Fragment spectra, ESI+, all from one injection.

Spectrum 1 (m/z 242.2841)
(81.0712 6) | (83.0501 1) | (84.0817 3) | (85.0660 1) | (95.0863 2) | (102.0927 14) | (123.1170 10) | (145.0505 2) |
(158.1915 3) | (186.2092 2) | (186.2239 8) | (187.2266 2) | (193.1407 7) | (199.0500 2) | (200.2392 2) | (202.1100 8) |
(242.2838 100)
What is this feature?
Ion formula probably C16H36N+. A better scan would help confirm this. RT = 136 s

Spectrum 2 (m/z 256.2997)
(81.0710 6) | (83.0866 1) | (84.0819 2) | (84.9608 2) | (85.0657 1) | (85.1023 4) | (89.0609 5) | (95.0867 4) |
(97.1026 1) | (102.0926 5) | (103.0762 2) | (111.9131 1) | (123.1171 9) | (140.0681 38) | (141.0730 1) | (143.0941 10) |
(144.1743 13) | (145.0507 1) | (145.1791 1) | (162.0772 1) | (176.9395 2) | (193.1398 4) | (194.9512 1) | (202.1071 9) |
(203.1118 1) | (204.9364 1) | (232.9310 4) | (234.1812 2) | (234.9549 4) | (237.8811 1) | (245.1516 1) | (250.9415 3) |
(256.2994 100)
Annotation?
Ion formula probably C17H38N+. RT = 111 s

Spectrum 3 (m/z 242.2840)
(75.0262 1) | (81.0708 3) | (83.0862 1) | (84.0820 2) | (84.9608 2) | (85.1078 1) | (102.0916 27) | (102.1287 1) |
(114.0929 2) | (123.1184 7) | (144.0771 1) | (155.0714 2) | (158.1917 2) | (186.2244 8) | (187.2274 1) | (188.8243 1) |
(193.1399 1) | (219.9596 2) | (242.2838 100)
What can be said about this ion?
Ion formula probably C16H36N+. This spectrum alone may not be enough to confirm it. RT = 109 s

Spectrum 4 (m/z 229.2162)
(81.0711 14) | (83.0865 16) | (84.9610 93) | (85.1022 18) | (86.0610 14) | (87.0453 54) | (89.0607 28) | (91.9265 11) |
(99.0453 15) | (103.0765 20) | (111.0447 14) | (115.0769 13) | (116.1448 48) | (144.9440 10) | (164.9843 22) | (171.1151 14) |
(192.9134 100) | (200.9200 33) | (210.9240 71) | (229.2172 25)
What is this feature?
Likely formula C14H28O2 ([M+H]+, ion C14H29O2+). RT = 98 s

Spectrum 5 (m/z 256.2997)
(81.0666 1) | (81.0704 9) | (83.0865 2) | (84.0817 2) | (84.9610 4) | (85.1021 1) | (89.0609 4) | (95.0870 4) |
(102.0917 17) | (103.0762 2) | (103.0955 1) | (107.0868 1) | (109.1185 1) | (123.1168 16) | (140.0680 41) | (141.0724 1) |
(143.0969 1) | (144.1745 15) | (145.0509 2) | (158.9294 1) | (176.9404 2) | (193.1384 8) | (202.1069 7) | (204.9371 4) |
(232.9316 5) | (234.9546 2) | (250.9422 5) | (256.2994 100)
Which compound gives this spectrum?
Ion formula probably C17H38N+. RT = 137 s

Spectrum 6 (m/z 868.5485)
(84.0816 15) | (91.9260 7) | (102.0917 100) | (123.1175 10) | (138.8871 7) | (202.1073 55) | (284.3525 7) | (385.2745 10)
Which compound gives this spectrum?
Low-mass fragments fit 123.1175 C9H15+, 84.0816 C5H10N+. Often a marker: 84.0816 (lysine or pipecolate immonium); isomers are possible. RT = 134 s

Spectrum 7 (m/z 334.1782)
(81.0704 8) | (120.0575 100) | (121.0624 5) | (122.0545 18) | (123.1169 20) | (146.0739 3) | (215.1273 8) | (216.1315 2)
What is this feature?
Likely formula C16H28ClNO4 ([M+H]+, ion C16H29ClNO4+). (p = 0.75). RT = 139 s.
Assigned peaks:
m/z 215.1273 C11H19O4+
m/z 123.1169 C9H15+
m/z 120.0575 C5H11ClN+
m/z 81.0704 C6H9+
Chance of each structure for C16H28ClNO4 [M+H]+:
0.14 CC1(C)CC(OC(=O)CCCC(=O)O)CC(C)(C)N1CCCl (in silico)
0.86 other

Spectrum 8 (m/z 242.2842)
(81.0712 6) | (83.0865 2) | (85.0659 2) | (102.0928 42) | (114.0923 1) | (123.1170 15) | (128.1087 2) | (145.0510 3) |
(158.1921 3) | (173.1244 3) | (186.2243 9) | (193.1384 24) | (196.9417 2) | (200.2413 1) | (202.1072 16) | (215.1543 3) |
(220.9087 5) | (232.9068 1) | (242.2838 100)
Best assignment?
Low-mass fragments fit 158.1921 C10H24N+. RT = 73 s

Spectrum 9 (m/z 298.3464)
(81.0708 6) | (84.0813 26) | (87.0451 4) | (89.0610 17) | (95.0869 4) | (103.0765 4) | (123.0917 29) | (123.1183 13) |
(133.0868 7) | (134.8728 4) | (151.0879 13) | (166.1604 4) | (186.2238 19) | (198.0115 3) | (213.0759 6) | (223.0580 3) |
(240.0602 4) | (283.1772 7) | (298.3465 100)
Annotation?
Low-mass fragments fit 95.0869 C7H11+, 89.0610 C4H9O2+, 87.0451 C4H7O2+, 84.0813 C5H10N+, 81.0708 C6H9+. Often a marker: 89.0610 (polyethylene glycol unit), 84.0813 (lysine or pipecolate immonium); isomers are possible. RT = 100 s

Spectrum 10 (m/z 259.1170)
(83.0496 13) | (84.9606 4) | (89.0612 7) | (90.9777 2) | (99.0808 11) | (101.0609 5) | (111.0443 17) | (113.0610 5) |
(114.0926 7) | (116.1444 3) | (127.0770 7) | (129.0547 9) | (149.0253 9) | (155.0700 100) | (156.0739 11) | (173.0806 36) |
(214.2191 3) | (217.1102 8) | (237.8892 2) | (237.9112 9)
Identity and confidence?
Candidate ion formulas, none certain: C12H19O6+ 0.62. The first would be C12H18O6 as [M+H]+. Assuming C12H19O6+: main product ions: 217.1102 C10H17O5+, 173.0806 C8H13O4+, 155.0700 C8H11O3+, 129.0547 C6H9O3+, 127.0770 C7H11O2+, 113.0610 C6H9O2+, 111.0443 C6H7O2+, 101.0609 C5H9O2+, 99.0808 C6H11O+, 89.0612 C4H9O2+, 83.0496 C5H7O+. RT = 159 s

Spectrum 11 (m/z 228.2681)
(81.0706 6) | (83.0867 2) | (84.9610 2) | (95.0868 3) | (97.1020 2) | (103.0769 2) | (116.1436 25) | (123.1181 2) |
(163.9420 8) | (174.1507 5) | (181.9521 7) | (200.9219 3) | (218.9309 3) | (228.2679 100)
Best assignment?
Composition C15H34N+; not identified further. RT = 145 s

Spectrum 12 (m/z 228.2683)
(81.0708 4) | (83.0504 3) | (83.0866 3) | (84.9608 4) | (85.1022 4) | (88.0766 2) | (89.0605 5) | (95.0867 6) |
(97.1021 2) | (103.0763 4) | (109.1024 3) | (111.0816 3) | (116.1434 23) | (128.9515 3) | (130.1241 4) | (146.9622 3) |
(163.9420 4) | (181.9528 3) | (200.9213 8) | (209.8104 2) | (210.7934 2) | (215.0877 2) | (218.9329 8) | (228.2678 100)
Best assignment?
Ion formula probably C15H34N+. RT = 41 s

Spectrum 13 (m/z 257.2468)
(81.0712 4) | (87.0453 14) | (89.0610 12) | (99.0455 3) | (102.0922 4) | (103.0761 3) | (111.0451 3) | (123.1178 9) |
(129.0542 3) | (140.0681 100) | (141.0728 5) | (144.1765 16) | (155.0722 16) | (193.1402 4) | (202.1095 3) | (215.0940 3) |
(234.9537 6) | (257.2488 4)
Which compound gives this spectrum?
Low-mass fragments fit 89.0610 C4H9O2+, 87.0453 C4H7O2+. RT = 157 s

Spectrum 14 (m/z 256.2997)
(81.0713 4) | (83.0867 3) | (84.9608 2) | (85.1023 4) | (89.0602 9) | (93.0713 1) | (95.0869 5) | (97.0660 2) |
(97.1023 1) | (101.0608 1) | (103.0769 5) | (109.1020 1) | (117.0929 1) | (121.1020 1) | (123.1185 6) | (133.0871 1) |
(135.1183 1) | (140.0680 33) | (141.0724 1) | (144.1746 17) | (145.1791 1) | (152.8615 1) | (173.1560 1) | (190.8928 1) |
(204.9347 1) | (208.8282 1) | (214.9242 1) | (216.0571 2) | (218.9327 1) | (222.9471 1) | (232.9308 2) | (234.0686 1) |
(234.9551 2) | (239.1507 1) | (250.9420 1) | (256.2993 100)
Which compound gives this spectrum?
Ion formula probably C17H38N+. RT = 61 s

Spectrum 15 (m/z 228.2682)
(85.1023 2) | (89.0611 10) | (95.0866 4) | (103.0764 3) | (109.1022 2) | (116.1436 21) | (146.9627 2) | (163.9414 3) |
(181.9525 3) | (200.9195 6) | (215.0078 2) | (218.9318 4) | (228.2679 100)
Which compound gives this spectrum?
Ion formula probably C15H34N+. RT = 101 s

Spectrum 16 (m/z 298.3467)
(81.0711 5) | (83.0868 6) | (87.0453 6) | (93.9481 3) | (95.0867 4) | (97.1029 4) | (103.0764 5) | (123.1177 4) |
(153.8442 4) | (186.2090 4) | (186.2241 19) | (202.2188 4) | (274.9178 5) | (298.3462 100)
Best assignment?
Ion formula probably C20H44N+. RT = 48 s

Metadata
Organism or sample type: Homo sapiens
MS platform: Q Exactive
Study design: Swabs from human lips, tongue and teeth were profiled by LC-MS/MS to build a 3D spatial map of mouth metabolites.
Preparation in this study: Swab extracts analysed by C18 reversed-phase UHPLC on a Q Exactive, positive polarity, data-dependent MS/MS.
Material: mouth swab
Method: C18 RP-UHPLC, Q Exactive, positive mode
Title: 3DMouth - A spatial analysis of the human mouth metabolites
